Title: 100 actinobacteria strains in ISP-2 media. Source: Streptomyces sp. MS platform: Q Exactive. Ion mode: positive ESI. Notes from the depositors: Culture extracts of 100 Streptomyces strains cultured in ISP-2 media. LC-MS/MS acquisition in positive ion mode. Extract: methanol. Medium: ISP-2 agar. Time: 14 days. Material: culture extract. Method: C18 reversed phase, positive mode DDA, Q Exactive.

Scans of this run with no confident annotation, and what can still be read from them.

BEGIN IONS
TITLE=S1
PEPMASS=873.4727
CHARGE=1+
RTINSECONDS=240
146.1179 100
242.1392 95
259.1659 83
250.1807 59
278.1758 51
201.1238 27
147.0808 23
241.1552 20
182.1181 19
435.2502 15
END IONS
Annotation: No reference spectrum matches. No formula scored well. Small ions: 146.1179 C7H16NO2+.

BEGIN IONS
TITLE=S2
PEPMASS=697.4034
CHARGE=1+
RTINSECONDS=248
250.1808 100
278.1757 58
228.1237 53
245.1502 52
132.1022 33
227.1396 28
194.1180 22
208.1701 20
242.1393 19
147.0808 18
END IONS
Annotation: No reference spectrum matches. No formula scored well. Small ions: 132.1022 C6H14NO2+.

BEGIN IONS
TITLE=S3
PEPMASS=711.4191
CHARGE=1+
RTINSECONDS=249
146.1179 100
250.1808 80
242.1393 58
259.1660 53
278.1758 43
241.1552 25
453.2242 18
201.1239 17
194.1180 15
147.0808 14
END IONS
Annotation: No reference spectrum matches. No formula scored well. Small ions: 146.1179 C7H16NO2+.

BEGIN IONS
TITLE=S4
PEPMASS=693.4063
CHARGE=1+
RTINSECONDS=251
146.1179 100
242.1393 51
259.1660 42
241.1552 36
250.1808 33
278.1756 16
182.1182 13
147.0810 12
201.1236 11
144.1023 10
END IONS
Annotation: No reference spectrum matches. Formula candidates: C35H57N4O10+ (100% of fragment height). Small ions: 146.1179 C7H16NO2+, 144.1023 C7H14NO2+.

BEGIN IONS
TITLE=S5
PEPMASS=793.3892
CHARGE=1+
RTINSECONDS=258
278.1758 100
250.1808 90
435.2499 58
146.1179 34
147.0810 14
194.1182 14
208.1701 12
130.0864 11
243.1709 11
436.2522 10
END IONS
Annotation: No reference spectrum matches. No formula scored well. Small ions: 146.1179 C7H16NO2+, 130.0864 C6H12NO2+.

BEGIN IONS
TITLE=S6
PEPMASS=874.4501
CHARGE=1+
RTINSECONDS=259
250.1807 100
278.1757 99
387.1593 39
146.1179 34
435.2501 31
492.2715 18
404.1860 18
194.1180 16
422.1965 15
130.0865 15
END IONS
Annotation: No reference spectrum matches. No formula scored well. Small ions: 146.1179 C7H16NO2+, 130.0865 C6H12NO2+.

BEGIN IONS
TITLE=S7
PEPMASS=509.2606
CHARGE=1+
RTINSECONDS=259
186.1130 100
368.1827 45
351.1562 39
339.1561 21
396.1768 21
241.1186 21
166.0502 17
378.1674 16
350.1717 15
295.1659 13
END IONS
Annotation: Ion formula probably C24H37N4O8+.
Peaks: 396.1768 C18H26N3O7+ loss of C6H11NO; 368.1827 C17H26N3O6+ loss of C7H11NO2; 351.1562 C17H23N2O6+ loss of C7H14N2O2; 350.1717 C17H24N3O5+ loss of C7H13NO3; 339.1561 C16H23N2O6+ loss of C8H14N2O2; 295.1659 C15H23N2O4+; 241.1186 C11H17N2O4+; 186.1130 C9H16NO3+; 166.0502 C8H8NO3+

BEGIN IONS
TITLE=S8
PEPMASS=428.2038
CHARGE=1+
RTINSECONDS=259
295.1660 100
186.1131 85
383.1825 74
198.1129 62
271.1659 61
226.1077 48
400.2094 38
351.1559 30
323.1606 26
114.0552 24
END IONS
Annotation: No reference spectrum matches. Formula candidates: C17H35NO9P+ (96% of fragment height); C19H30N3O8+ (100% of fragment height). Precursor loses CO to 400.2094, CH3NO to 383.1825. Small ions: 114.0552 C5H8NO2+.

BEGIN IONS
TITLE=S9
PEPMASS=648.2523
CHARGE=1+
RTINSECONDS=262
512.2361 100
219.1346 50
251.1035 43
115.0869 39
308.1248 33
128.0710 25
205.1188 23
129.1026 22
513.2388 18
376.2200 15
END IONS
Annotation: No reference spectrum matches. No formula scored well. Small ions: 129.1026 C6H13N2O+, 128.0710 C6H10NO2+, 115.0869 C5H11N2O+.

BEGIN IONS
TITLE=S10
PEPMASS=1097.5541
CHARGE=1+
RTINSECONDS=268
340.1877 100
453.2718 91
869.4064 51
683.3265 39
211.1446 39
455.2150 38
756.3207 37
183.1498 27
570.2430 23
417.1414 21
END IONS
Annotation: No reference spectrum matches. No formula scored well.

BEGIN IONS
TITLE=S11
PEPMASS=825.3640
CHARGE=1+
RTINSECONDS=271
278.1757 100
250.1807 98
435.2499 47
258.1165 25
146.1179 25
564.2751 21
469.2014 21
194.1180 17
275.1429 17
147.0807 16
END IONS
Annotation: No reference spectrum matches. No formula scored well. Small ions: 146.1179 C7H16NO2+.

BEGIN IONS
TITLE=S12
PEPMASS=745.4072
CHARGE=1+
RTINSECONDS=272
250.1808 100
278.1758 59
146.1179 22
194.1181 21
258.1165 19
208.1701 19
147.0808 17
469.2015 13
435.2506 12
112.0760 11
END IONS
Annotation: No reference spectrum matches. No formula scored well. Small ions: 146.1179 C7H16NO2+, 112.0760 C6H10NO+.

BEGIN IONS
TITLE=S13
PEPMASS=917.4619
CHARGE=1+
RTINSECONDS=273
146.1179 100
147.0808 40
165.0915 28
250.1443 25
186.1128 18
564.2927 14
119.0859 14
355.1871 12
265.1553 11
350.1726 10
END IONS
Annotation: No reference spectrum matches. No formula scored well. Small ions: 146.1179 C7H16NO2+, 119.0859 C9H11+.

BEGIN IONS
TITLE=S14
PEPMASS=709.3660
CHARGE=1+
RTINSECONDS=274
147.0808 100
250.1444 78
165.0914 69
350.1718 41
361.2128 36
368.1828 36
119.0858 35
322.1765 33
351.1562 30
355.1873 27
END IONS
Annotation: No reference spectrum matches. No formula scored well. Small ions: 119.0858 C9H11+.

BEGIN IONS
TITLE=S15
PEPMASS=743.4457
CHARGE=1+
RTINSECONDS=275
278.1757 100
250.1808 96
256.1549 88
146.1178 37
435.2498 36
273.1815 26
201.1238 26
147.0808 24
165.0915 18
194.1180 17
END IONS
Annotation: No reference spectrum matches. No formula scored well. Small ions: 146.1178 C7H16NO2+.
